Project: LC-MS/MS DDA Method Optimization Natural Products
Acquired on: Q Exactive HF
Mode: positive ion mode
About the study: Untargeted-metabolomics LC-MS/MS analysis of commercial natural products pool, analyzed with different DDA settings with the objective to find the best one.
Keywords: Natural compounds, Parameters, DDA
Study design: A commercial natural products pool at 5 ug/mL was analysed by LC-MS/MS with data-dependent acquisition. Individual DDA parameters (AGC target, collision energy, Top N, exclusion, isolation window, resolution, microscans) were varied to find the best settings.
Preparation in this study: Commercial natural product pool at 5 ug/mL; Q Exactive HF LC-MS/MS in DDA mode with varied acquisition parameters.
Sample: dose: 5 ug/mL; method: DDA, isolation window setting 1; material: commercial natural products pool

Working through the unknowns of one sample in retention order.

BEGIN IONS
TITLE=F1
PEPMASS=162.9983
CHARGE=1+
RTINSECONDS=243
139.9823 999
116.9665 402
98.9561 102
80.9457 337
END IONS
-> Likely inorganic or metal-containing ion. Estimated probability 0.80.

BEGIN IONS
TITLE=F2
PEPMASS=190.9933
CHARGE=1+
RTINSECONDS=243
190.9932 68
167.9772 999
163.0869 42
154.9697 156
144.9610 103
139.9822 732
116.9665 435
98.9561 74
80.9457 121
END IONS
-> Likely inorganic or metal-containing ion. Estimated probability 0.80.

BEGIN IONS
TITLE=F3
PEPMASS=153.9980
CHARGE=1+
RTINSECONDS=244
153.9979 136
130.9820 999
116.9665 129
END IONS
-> Likely inorganic or metal-containing ion. Estimated probability 0.80.

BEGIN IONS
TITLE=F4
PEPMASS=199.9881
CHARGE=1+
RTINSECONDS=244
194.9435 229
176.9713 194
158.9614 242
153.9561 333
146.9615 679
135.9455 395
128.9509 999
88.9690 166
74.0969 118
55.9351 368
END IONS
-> Likely inorganic or metal-containing ion. Estimated probability 0.80.

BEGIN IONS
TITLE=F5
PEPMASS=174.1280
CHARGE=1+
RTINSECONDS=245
174.1279 999 C12H16N+ precursor
159.1042 77 C11H13N+•
146.0801 49
146.0592 33
145.0878 29
144.0812 33 C10H10N+
132.0811 253 C9H10N+
128.9509 29
118.0652 80 C8H8N+
55.9350 35
END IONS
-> Likely 2,2,4-Trimethyl-1,2-dihydroquinoline, CC1=CC(C)(C)Nc2ccccc21 (C12H15N, [M+H]+). Likely class: Quinolines and derivatives. Estimated probability 0.89.
Chance of each structure for C12H15N [M+H]+: 2,2,4-Trimethyl-1,2-dihydroquinoline, CC1=CC(C)(C)Nc2ccccc21, p=89% | other, p=11%

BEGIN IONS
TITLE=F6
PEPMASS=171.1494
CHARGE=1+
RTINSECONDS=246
171.1493 877 C9H19N2O+ precursor
148.9771 458
130.9664 145
125.9617 90
107.9508 112
89.9405 161
89.0715 999 C3H9N2O+
83.0861 245 C6H11+
72.0450 817 C3H6NO+
55.0548 79 C4H7+
END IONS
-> Ion C9H19N2O+, likely [M+H]+ of C9H18N2O; structure open. Estimated probability 0.88.
Chance of each structure for C9H18N2O [M+H]+: 3-Cyclohexyl-1,1-dimethylurea, CN(C)C(=O)NC1CCCCC1, p=49% | other, p=51%

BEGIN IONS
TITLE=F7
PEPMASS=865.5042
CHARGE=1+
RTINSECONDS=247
865.5024 999 C43H74N2NaO14+ precursor
721.4261 254 C36H62N2NaO11+
708.3944 73 C35H59NNaO12+
564.3117 114
562.2971 48
391.2067 78
389.1913 96 C29H25O+
303.3256 52
217.8231 180
142.1227 129 C8H16NO+
END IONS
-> Tentatively Spiramycin, COC1C(O)CC(=O)OC(C)CC=CC=CC(OC2CCC(N(C)C)C(C)O2)C(C)CC(CC=O)C1OC1OC(C)C(OC2CC(C)(O)C(O)C(C)O2)C(N(C)C)C1O (C43H74N2O14, [M+Na]+). This scan alone may not settle the call. Estimated probability 0.52.
Chance of each structure for C43H74N2O14 [M+Na]+: Spiramycin, COC1C(O)CC(=O)OC(C)CC=CC=CC(OC2CCC(N(C)C)C(C)O2)C(C)CC(CC=O)C1OC1OC(C)C(OC2CC(C)(O)C(O)C(C)O2)C(N(C)C)C1O, p=52% | COC1C(O)CC(=O)OC(C)CC=CC=CC(OC2CCC(N(C)C)C(O)O2)C(C)CC(CC=O)C1OC1OC(C)C(OC2CC(C)(C)C(O)C(C)O2)C(N(C)C)C1O, p=4% | COC1C(O)C=C(O)OC(C)CC=CC=CC(OC2CCC(N(C)C)C(C)O2)C(C)CC(CC=O)C1OC1OC(C)C(OC2CC(C)(O)C(O)C(C)O2)C(N(C)C)C1O, p=3% | other, p=41%

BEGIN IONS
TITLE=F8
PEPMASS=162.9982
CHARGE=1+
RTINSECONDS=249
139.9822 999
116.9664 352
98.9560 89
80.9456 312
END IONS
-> Likely inorganic or metal-containing ion. Estimated probability 0.80.
